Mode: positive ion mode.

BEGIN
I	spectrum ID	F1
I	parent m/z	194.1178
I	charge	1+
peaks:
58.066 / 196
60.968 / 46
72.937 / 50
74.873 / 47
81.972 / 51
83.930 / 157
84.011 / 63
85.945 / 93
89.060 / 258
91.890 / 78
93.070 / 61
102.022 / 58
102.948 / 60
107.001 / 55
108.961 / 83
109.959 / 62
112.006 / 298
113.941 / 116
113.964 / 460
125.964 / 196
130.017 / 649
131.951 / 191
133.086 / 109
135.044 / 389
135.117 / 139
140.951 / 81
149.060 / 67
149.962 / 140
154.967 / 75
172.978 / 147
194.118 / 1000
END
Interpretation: Composition C11H16NO2+; not identified further. This scan alone may not settle the call. Much of the strong signal is not assigned to this ion. Eluted at 3.4 min.

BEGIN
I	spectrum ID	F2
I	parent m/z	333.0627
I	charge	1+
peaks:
81.899 / 65
90.977 / 192
105.034 / 143 C7H5O+
128.954 / 262
149.060 / 1000 C9H9O2+
150.063 / 118
163.082 / 64 C4H11N4O3+
333.063 / 148 C12H14N4NaO4S+ (precursor)
END
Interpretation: [M+Na]+ of C12H14N4O4S, probably Sulfadimethoxine, COc1cc(NS(=O)(=O)c2ccc(N)cc2)nc(OC)n1. Class: Benzene and substituted derivatives. This ion alone may not settle the call. Estimated probability 0.71. Eluted at 3.4 min.

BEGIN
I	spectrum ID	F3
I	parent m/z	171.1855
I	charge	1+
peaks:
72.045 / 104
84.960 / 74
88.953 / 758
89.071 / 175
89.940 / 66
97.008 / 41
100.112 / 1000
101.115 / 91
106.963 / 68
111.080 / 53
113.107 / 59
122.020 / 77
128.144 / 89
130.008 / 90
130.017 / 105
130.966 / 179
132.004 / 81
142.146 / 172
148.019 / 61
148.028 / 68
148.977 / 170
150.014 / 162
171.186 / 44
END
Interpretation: Ion C10H23N2+, likely [M+H]+ of C10H22N2; structure open. Much of the strong signal is not assigned to this ion. Eluted at 3.4 min.

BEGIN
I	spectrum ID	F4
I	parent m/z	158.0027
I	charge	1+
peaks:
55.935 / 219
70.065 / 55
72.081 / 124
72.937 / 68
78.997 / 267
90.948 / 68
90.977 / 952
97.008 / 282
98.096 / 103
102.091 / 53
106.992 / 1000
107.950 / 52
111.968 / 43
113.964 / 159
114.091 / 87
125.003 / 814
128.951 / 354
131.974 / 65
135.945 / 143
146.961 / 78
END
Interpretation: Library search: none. Formula: undetermined. Eluted at 3.5 min.

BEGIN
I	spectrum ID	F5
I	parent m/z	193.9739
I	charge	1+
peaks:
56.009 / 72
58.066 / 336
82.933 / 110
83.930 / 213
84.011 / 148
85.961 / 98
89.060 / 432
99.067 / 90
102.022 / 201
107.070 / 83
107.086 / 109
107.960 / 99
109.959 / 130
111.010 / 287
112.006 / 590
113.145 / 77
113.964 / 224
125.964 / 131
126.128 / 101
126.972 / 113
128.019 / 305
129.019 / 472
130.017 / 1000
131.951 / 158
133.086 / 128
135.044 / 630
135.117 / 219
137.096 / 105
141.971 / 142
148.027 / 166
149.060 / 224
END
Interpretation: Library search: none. Formula: undetermined. Eluted at 3.5 min.

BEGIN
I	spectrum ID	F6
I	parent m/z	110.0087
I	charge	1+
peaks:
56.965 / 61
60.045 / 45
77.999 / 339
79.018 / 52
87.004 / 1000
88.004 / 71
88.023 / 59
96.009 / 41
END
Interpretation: Reads as magnesium adduct ion (MgC3H4NO2+). Estimated probability 0.94. Eluted at 3.5 min.

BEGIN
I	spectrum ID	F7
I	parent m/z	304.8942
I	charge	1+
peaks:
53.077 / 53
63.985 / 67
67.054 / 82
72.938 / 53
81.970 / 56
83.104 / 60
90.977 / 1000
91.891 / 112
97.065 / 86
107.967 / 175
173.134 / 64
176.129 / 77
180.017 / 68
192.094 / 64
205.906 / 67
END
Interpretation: Reads as inorganic or metal-containing ion. This scan alone may not settle the call. Estimated probability 0.78. Eluted at 3.6 min.

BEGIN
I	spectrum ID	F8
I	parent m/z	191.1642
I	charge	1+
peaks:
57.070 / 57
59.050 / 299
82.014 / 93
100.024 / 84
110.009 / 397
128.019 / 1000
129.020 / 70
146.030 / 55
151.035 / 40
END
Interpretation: Ion C10H23O3+, likely [M+H]+ of C10H22O3; structure open. Much of the strong signal is not assigned to this ion. Eluted at 3.6 min.

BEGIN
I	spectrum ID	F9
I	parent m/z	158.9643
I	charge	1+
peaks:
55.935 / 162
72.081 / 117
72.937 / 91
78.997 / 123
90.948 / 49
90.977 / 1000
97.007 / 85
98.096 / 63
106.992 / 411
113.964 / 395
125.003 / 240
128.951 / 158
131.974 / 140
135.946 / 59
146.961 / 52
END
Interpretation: Reads as inorganic or metal-containing ion. This scan alone may not settle the call. Estimated probability 0.78. Eluted at 3.6 min.

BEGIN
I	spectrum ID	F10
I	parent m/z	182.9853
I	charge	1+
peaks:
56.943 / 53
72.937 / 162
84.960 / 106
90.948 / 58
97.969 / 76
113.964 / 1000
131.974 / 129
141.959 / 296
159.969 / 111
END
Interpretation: Reads as inorganic or metal-containing ion. Estimated probability 0.80. Eluted at 3.7 min.

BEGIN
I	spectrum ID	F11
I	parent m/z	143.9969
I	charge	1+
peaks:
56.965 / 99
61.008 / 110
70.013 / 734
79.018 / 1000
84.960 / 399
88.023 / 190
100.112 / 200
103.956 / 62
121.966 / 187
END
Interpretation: Reads as inorganic or metal-containing ion. This scan alone may not settle the call. Estimated probability 0.78. Eluted at 3.7 min.

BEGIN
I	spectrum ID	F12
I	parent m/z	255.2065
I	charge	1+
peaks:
56.975 / 56
57.070 / 101 C4H9+
73.040 / 89 C2H5N2O+
81.070 / 216 C6H9+
84.960 / 79
89.060 / 172
91.890 / 90
95.085 / 258 C7H11+
98.096 / 114 C6H12N+
107.085 / 69 C8H11+
109.101 / 308 C8H13+
121.101 / 156 C9H13+
121.964 / 66
122.988 / 76
123.117 / 384 C9H15+
126.128 / 73 C8H16N+
128.954 / 133
141.102 / 318 C7H13N2O+
158.928 / 123
165.164 / 1000 C12H21+ (C2H6N2O2 lost)
166.167 / 160
177.164 / 75 C13H21+ (CH6N2O2 lost)
182.190 / 151 C12H24N+ (C2H3NO2 lost)
186.923 / 125
208.170 / 112 C13H22NO+ (CH5NO lost)
214.918 / 146
223.132 / 80
225.196 / 492 C13H25N2O+ (CH2O lost)
232.928 / 183
239.149 / 127
255.206 / 734 C14H27N2O2+ (precursor)
END
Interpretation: Tentative composition C14H27N2O2+. Estimated probability 0.85. Eluted at 3.7 min.

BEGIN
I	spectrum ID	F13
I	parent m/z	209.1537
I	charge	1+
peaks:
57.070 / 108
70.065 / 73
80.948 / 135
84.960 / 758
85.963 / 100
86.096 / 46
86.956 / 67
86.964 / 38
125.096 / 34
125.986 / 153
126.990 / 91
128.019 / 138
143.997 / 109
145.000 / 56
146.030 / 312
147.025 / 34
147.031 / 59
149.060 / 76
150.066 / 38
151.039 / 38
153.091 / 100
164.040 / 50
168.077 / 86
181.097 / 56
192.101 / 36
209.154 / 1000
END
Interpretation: Composition C13H21O2+; not identified further. This scan alone may not settle the call. Much of the strong signal is not assigned to this ion. Eluted at 3.7 min.

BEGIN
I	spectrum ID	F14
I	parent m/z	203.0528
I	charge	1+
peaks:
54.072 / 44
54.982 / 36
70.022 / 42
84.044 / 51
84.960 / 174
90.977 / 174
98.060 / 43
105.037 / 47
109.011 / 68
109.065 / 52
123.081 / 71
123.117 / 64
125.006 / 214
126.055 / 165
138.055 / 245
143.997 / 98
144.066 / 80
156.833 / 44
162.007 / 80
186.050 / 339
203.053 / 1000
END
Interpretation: Composition C12H11OS+; not identified further. This scan alone may not settle the call. Eluted at 3.7 min.

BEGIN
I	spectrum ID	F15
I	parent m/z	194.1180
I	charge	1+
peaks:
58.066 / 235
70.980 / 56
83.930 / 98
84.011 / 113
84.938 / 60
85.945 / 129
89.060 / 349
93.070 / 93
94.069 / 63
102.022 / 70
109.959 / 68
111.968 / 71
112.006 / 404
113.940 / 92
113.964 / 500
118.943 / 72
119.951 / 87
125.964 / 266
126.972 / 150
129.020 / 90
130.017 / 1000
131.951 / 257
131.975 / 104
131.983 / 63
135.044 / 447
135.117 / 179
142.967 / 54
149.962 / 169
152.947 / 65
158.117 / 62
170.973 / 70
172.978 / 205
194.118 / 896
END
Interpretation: Tentative composition C11H16NO2+. This scan alone may not settle the call. Much of the strong signal is not assigned to this ion. Eluted at 3.8 min.

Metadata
Acquired on: Q Exactive
Run type: blank
Dataset: Mice GI lumen contents
Repository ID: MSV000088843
